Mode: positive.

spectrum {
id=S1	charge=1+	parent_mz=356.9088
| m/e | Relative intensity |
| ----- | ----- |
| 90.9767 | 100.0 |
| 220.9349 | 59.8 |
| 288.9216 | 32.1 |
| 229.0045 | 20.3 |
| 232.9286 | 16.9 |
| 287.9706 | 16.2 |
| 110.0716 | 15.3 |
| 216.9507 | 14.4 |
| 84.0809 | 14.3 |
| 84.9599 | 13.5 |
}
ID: Small ions: 84.0809 C5H10N+. RT = 0.2 min

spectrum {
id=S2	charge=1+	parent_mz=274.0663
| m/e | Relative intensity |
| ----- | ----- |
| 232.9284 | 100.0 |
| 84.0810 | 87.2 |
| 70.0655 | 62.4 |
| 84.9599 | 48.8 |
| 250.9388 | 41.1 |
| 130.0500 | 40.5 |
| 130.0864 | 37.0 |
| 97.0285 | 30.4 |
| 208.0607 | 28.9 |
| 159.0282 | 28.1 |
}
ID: Small ions: 130.0500 C5H8NO3+, 70.0655 C4H8N+. Often a marker: 70.0655 (proline immonium); isomers are possible. RT = 0.3 min

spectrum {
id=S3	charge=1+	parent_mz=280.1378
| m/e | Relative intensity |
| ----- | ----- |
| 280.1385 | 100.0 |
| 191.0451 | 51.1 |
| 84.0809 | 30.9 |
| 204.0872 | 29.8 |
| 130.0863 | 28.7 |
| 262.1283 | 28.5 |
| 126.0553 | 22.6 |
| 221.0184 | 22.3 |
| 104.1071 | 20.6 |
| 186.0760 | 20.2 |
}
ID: C11H22NO7+; most likely C11H21NO7 as [M+H]+. No structure assigned. Class: Carboxylic acids and derivatives. A better scan would help confirm this. Confidence 0.87. RT = 0.3 min.
Candidates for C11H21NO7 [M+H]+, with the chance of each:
- N-(1-Deoxy-1-fructosyl)valine, CC(C)C(NCC1(O)OC(CO)C(O)C1O)C(=O)O, p=0.09
- CC(C)C(NCC(=O)C(O)C(O)C(O)CO)C(=O)O, p=0.07
- N-(1-deoxy-fructopyranos-1-yl)-valine betaine, CC(C)C(NCC1(O)OCC(O)C(O)C1O)C(=O)O, p=0.06
- none of these, p=0.78
Annotated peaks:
- m/z 84.0809 C5H10N+ loss of C6H12O7
- m/z 104.1071 C5H14NO+ loss of C6H8O6
- m/z 126.0553 C6H8NO2+ loss of C5H14O5
- m/z 130.0863 C6H12NO2+ loss of C5H10O5
- m/z 186.0760 C8H12NO4+ loss of C3H10O3
- m/z 204.0872 C8H14NO5+ loss of C3H8O2
- m/z 262.1283 C11H20NO6+ loss of H2O
- m/z 280.1385 C11H22NO7+ precursor

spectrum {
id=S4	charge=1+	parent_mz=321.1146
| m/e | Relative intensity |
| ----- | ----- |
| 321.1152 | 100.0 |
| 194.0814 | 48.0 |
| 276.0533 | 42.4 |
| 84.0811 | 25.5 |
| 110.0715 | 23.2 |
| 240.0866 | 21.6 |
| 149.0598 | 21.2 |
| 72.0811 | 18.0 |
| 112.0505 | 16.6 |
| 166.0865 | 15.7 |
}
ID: Small ions: 112.0505 C4H6N3O+, 84.0811 C5H10N+, 72.0811 C4H10N+. Often a marker: 84.0811 (lysine or pipecolate immonium); isomers are possible. RT = 0.4 min

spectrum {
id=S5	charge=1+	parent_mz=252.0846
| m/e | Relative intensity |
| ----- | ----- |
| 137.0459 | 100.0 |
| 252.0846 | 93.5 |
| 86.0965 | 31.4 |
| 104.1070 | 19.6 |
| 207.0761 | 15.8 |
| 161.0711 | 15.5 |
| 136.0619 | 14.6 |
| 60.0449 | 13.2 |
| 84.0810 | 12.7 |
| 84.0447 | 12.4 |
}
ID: Tentative composition C10H15NNaO5+. This ion alone may not settle the call. RT = 0.4 min

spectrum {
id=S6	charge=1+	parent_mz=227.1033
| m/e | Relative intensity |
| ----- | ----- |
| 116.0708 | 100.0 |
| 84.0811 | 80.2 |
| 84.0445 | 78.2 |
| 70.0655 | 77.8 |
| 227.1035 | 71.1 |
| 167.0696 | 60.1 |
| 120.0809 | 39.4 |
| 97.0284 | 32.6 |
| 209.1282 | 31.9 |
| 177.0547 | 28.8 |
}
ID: C10H15N2O4+; most likely C10H14N2O4 as [M+H]+. No structure assigned. Class: Carboxylic acids and derivatives. Confidence 0.82. RT = 0.4 min.
Annotated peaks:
- m/z 70.0655 C4H8N+ loss of C6H7NO4
- m/z 84.0445 C4H6NO+ loss of C6H9NO3
- m/z 84.0811 C5H10N+ loss of C5H5NO4
- m/z 97.0284 C5H5O2+ loss of C5H10N2O2
- m/z 116.0708 C5H10NO2+ loss of C5H5NO2
- m/z 120.0809 C8H10N+ loss of C2H5NO4
- m/z 167.0696 C9H11O3+ loss of CH4N2O
- m/z 227.1035 C10H15N2O4+ precursor

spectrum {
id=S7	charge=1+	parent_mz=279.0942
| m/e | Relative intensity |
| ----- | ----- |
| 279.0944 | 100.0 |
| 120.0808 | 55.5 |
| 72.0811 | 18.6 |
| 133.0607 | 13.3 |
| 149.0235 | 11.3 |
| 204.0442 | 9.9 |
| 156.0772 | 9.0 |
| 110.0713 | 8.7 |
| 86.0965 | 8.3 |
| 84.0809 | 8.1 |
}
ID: Small ions: 120.0808 C8H10N+, 86.0965 C5H12N+, 84.0809 C5H10N+, 72.0811 C4H10N+. Often a marker: 120.0808 (phenylalanine immonium); isomers are possible. RT = 0.4 min

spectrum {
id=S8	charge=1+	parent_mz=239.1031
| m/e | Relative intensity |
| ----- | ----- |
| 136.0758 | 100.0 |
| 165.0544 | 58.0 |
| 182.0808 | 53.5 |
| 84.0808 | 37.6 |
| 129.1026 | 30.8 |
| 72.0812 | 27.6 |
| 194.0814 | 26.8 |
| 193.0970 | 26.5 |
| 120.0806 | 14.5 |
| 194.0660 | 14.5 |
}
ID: Likely Gly-Tyr, NCC(=O)NC(Cc1ccc(O)cc1)C(=O)O or a close isomer (C11H14N2O4, [M+H]+). Class: Carboxylic acids and derivatives. Confidence 0.73. RT = 0.5 min.
Candidates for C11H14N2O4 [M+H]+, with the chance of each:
- Gly-Tyr, NCC(=O)NC(Cc1ccc(O)cc1)C(=O)O, p=0.73
- none of these, p=0.27
Annotated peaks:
- m/z 72.0812 C4H10N+ loss of C7H5NO4
- m/z 84.0808 C5H10N+ loss of C6H5NO4
- m/z 120.0806 C8H10N+ loss of C3H5NO4
- m/z 136.0758 C8H10NO+ loss of C3H5NO3
- m/z 165.0544 C9H9O3+ loss of C2H6N2O
- m/z 182.0808 C9H12NO3+ loss of C2H3NO
- m/z 193.0970 C10H13N2O2+ loss of CH2O2
- m/z 194.0814 C10H12NO3+ loss of CH3NO

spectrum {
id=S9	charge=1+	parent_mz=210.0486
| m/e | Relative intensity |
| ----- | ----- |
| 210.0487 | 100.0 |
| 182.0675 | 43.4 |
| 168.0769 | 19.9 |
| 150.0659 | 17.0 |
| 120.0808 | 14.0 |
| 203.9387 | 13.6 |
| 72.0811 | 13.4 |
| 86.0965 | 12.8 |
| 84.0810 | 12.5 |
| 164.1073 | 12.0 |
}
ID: No confident match or formula. RT = 0.6 min

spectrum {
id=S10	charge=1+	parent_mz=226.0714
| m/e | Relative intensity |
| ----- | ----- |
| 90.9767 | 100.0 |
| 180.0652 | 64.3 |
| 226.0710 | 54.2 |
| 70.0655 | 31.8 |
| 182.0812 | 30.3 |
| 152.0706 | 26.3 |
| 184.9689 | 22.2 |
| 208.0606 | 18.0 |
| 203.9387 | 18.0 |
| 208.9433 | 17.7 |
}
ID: C10H12NO5+; most likely C10H11NO5 as [M+H]+. No structure assigned. Confidence 0.94. RT = 0.8 min.
Annotated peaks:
- m/z 70.0655 C4H8N+ loss of C6H4O5
- m/z 152.0706 C8H10NO2+ loss of C2H2O3
- m/z 180.0652 C9H10NO3+ loss of CH2O2
- m/z 182.0812 C9H12NO3+ loss of CO2
- m/z 208.0606 C10H10NO4+ loss of H2O
- m/z 226.0710 C10H12NO5+ precursor

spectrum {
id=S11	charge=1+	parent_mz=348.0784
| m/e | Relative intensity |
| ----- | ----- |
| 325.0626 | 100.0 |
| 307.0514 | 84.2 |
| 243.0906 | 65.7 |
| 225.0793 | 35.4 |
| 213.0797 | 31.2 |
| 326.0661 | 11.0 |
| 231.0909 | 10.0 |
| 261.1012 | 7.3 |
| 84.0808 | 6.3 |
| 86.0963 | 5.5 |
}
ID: Small ions: 86.0963 C5H12N+, 84.0808 C5H10N+. RT = 1.3 min

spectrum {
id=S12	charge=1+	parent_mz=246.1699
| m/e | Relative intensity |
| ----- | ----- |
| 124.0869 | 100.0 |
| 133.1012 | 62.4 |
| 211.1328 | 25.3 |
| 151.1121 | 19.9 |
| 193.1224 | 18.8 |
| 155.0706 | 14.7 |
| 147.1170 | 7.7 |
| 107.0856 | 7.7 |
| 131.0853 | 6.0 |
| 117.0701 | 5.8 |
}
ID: C12H24NO4+; most likely C12H20O4 as [M+NH4]+. No structure assigned. Confidence 0.97. RT = 2.1 min.
Annotated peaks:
- m/z 107.0856 C8H11+ loss of C4H13NO4
- m/z 117.0701 C9H9+ loss of C3H15NO4
- m/z 131.0853 C10H11+ loss of C2H13NO4
- m/z 133.1012 C10H13+ loss of C2H11NO4
- m/z 147.1170 C11H15+ loss of CH9NO4
- m/z 151.1121 C10H15O+ loss of C2H9NO3
- m/z 193.1224 C12H17O2+ loss of 2 H2O + NH3
- m/z 211.1328 C12H19O3+ loss of H2O + NH3

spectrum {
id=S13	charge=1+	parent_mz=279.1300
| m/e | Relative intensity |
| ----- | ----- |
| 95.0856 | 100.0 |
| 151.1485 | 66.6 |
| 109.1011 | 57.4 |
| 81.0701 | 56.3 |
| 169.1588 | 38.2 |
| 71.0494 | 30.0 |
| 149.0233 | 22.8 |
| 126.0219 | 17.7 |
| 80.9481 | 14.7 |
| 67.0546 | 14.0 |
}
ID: Small ions: 109.1011 C8H13+, 95.0856 C7H11+, 81.0701 C6H9+, 71.0494 C4H7O+, 67.0546 C5H7+. RT = 2.3 min

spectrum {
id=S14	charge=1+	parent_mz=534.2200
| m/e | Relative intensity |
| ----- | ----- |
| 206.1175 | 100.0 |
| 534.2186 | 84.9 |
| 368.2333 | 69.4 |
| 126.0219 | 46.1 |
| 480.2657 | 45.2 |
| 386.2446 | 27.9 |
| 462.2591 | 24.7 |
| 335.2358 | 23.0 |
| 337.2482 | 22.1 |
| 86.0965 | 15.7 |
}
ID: Small ions: 86.0965 C5H12N+. Often a marker: 86.0965 (leucine or isoleucine immonium); isomers are possible. RT = 3.0 min

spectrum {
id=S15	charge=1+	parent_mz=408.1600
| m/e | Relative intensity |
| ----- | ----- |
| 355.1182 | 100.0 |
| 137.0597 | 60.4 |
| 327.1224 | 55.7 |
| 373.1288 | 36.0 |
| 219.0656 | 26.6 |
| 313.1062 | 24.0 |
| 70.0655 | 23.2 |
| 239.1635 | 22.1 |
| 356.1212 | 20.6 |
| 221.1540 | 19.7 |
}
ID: Small ions: 70.0655 C4H8N+. Often a marker: 70.0655 (proline immonium); isomers are possible. RT = 3.0 min

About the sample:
Sample origin: Mus musculus
Instrument: Q Exactive
Preparation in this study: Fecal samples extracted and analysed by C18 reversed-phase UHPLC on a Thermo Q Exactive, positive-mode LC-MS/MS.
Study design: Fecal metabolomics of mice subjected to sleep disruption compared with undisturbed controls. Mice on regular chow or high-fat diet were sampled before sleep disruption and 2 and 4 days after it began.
Sample: material: feces; latitude and longitude as deposited: 42.06 N, 87.67 W; medium: high-fat diet; strain: C57BL/6N; treatment: sleep disruption; method: C18 RP UHPLC, Q Exactive, positive mode; time: day 4 of sleep disruption
Study: ONR MouseStudy
Tags: Sleep Disruption
